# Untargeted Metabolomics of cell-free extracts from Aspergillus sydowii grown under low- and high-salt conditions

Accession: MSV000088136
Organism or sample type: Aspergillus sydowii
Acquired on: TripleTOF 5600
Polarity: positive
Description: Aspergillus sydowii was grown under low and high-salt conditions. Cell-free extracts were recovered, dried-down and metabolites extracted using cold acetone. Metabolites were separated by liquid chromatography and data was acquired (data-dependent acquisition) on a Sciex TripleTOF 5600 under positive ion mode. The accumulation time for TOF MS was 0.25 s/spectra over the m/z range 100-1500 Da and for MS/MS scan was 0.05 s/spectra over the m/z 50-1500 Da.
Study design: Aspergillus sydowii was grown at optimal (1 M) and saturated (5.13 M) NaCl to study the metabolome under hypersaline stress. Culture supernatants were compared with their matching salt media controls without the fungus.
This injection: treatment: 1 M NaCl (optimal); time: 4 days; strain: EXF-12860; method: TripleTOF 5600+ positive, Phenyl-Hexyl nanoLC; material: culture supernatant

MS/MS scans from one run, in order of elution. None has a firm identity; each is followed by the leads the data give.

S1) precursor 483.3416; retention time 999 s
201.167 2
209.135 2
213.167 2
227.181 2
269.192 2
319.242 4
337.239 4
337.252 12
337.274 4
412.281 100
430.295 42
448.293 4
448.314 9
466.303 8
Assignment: Tentatively glycocholic acid, CC(CCC(=O)NCC(=O)O)C1CCC2C3C(O)CC4CC(O)CCC4(C)C3CC(O)C12C (C26H43NO6, [M+NH4]+).
Peak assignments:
  319.242 C24H31+
  337.252 C24H33O+
  337.274 C21H37O3+
  430.295 C26H40NO4+ (2 H2O + NH3 lost)
Ranked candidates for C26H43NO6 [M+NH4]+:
  glycocholic acid, CC(CCC(=O)NCC(=O)O)C1CCC2C3C(O)CC4CC(O)CCC4(C)C3CC(O)C12C: 0.57
  other: 0.43

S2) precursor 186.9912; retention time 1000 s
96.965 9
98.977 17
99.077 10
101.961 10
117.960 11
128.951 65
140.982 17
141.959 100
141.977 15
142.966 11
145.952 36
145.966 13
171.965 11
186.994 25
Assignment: Likely inorganic or metal-containing ion.

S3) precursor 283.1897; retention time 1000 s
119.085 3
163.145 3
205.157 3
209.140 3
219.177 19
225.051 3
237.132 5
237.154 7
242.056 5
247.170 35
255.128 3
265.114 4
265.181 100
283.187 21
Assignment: C16H27O4+; most likely C16H26O4 as [M+H]+. No structure assigned.
Peak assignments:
  247.170 C16H23O2+ (2 H2O lost)
  265.181 C16H25O3+ (H2O lost)
Ranked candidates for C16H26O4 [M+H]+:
  CC1CCC2C(C)C(C)OC3OC4(C)CCC1C32OO4: 0.19
  other: 0.81

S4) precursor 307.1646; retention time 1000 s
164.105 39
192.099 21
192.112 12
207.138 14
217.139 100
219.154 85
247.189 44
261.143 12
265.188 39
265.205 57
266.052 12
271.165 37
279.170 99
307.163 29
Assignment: Tentative composition C16H23N2O4+. The call may need more than this one scan.

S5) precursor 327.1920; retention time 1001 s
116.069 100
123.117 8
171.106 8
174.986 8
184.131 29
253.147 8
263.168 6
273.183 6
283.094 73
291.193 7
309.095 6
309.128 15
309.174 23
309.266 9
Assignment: Tentative composition C16H27N2O5+. A better scan would help confirm this.

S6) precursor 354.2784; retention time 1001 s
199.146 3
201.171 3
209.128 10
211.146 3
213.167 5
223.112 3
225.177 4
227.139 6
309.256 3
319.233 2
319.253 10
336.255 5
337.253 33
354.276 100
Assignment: Ion formula C24H36NO+; adduct and structure open. A better scan would help confirm this.

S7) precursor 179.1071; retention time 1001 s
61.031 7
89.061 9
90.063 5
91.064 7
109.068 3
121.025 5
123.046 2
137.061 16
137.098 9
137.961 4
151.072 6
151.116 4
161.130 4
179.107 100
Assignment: C11H15O2+; most likely C11H14O2 as [M+H]+. No structure assigned.

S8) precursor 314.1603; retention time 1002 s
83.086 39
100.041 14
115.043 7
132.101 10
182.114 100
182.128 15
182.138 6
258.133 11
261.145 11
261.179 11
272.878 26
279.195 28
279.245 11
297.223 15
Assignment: Small ions: 100.041 C4H6NO2+, 83.086 C6H11+. No confident formula. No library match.
